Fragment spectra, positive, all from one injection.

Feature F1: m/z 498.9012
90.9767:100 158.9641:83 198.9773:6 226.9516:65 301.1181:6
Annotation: Reads as salt cluster ion (C7H3O10F6Na6+). Estimated probability 0.96. Elutes at 10.1 min.

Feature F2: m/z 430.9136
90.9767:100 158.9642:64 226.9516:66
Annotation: Reads as salt cluster ion (C6H6O12Na7+). Estimated probability 0.84. Elutes at 10.5 min.

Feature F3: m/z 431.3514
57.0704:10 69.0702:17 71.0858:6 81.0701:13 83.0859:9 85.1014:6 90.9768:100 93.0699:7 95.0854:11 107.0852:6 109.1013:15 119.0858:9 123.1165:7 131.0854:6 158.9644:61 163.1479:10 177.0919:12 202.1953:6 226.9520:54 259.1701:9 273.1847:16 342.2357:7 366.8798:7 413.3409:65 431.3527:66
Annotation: Composition C28H47O3+; not identified further. This scan alone may not settle the call. Elutes at 9.0 min.

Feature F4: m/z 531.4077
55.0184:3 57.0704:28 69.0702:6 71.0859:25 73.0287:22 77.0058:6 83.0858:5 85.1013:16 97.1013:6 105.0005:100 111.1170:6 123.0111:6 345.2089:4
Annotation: [M+H]+ of C30H58O5S; probably CCCCCCCCCCCCOC(=O)CCSCCC(=O)OCCCCCCC(O)CCCCC or a near isomer. Class: Carboxylic acids and derivatives. Estimated probability 0.87. Elutes at 9.7 min.
Peaks: 57.0704 C4H9+ | 69.0702 C5H9+ | 71.0859 C5H11+ | 73.0287 C3H5O2+ | 77.0058 C2H5OS+ | 83.0858 C6H11+ | 85.1013 C6H13+ | 97.1013 C7H13+ | 105.0005 C3H5O2S+ | 111.1170 C8H15+ | 123.0111 C3H7O3S+ | 345.2089 C18H33O4S+ (loss of C12H26O)
Candidates for C30H58O5S [M+H]+, with the chance of each: Didodecyl 3,3'-sulphinylbispropionate, CCCCCCCCCCCCOC(=O)CC[S+]([O-])CCC(=O)OCCCCCCCCCCCC 0.30 | CCCCCCCCCCCCOC(=O)CCSCCC(=O)OCCCCCCC(O)CCCCC 0.05 | CCCCCCCCCCCCOC(=O)CCSCC(O)C(=O)OCCCCCCCCCCCC 0.04 | CC(C)CCCCCCCCCOC(=O)CC[S+]([O-])CCC(=O)OCCCCCCCCCC(C)C (in silico) 0.03 | CCCCCCCCCCCCOC(=O)CCSCCC(=O)OCCCCCCCCCCCCO (in silico) 0.03 | other 0.55

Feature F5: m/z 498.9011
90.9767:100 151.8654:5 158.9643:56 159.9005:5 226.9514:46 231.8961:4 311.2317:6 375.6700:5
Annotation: Reads as salt cluster ion (C7H3O10F6Na6+). Estimated probability 0.96. Elutes at 10.5 min.

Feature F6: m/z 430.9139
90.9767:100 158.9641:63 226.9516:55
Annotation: Reads as salt cluster ion (C6H6O12Na7+). Estimated probability 0.84. Elutes at 10.2 min.

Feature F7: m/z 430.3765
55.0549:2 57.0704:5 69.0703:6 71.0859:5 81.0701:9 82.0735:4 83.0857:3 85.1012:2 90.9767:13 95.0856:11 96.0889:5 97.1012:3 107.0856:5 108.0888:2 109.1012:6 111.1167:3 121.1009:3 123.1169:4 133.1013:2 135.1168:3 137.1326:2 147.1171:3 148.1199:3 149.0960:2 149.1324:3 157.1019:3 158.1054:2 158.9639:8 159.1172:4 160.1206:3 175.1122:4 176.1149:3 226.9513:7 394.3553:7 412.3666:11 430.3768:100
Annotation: Likely formula C29H48O2 ([M+H]+, ion C29H49O2+). Class: Steroids and steroid derivatives. The selected precursor is its M+1 isotope peak. Estimated probability 0.85. Elutes at 9.3 min.

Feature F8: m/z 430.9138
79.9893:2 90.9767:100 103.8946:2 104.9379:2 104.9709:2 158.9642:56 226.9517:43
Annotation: Reads as salt cluster ion (C6H6O12Na7+). Estimated probability 0.84. Elutes at 9.8 min.

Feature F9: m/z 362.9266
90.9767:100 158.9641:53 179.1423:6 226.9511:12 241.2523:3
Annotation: Reads as salt cluster ion (C5H5O10Na6+). Estimated probability 0.94. Elutes at 9.8 min.

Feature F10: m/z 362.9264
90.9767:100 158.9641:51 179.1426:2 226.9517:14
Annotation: Reads as salt cluster ion (C5H5O10Na6+). Estimated probability 0.94. Elutes at 10.2 min.

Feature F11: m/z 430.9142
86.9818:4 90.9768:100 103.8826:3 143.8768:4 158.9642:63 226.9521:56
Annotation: Reads as salt cluster ion (C6H6O12Na7+). Estimated probability 0.84. Elutes at 9.4 min.

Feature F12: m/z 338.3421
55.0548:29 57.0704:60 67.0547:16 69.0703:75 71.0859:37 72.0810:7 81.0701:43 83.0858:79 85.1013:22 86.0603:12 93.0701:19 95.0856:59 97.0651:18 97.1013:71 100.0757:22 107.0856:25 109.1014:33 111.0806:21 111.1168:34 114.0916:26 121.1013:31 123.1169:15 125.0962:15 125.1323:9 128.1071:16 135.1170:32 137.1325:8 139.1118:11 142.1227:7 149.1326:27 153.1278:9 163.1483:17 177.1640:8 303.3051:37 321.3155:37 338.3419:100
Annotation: Likely formula C22H43NO ([M+H]+, ion C22H44NO+). Class: Fatty Acyls. Estimated probability 0.95. Elutes at 9.1 min.
Peaks: 55.0548 C4H7+ | 57.0704 C4H9+ | 67.0547 C5H7+ | 69.0703 C5H9+ | 71.0859 C5H11+ | 72.0810 C4H10N+ | 81.0701 C6H9+ | 83.0858 C6H11+ | 85.1013 C6H13+ | 86.0603 C4H8NO+ | 93.0701 C7H9+ | 95.0856 C7H11+ | 97.0651 C6H9O+ | 97.1013 C7H13+ | 100.0757 C5H10NO+ | 107.0856 C8H11+ | 109.1014 C8H13+ | 111.0806 C7H11O+ | 111.1168 C8H15+ | 114.0916 C6H12NO+ | 125.0962 C8H13O+ | 125.1323 C9H17+ | 128.1071 C7H14NO+ | 137.1325 C10H17+ | 139.1118 C9H15O+ (loss of C13H29N) | 142.1227 C8H16NO+ (loss of C14H28) | 149.1326 C11H17+ (loss of C11H27NO) | 153.1278 C10H17O+ (loss of C12H27N) | 163.1483 C12H19+ (loss of C10H25NO) | 177.1640 C13H21+ (loss of C9H23NO) | 303.3051 C22H39+ (loss of H2O + NH3) | 321.3155 C22H41O+ (loss of NH3) | 338.3419 precursor

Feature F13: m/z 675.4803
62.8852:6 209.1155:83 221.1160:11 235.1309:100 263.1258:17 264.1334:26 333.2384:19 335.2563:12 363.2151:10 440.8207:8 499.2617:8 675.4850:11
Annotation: Best ion formula, uncertain: C38H68NaO8+. Another ion of the same compound would help confirm this. Estimated probability 0.62. Elutes at 9.4 min.
Peaks: 209.1155 C10H18NaO3+ | 235.1309 C12H20NaO3+ | 263.1258 C13H20NaO4+ | 335.2563 C19H36NaO3+ | 363.2151 C19H32NaO5+ | 675.4850 precursor

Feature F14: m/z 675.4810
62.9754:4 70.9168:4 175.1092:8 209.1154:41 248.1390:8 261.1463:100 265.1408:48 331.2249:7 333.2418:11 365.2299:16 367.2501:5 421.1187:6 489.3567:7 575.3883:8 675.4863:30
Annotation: Best ion formula, uncertain: C38H68NaO8+. Estimated probability 0.67. Elutes at 9.0 min.
Peaks: 175.1092 C10H16NaO+ | 209.1154 C10H18NaO3+ | 261.1463 C14H22NaO3+ | 265.1408 C13H22NaO4+ | 331.2249 C19H32NaO3+ | 333.2418 C21H33O3+ | 365.2299 C19H34NaO5+ | 675.4863 precursor

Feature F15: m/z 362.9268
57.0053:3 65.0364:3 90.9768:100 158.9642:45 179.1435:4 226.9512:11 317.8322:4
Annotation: Reads as salt cluster ion (C5H5O10Na6+). Estimated probability 0.94. Elutes at 9.4 min.

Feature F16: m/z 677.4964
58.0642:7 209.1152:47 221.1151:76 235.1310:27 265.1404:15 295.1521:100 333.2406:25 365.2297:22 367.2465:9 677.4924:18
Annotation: [M+Na]+ of C38H70O8; a weak lead is CCCCCCCCCCCCCCCCCCc1ccc(OCCOCCOCCOCCOCCOCCOCCO)cc1 or something close to it. Another ion of the same compound would help confirm this. Estimated probability 0.51. Elutes at 9.4 min.
Peaks: 209.1152 C10H18NaO3+ | 221.1151 C11H18NaO3+ | 235.1310 C12H20NaO3+ | 265.1404 C13H22NaO4+ | 295.1521 C14H24NaO5+ | 333.2406 C19H34NaO3+ | 365.2297 C19H34NaO5+ | 367.2465 C19H36NaO5+ | 677.4924 precursor

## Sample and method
Source given for the study: environmental samples
Acquired on: Q Exactive
Method: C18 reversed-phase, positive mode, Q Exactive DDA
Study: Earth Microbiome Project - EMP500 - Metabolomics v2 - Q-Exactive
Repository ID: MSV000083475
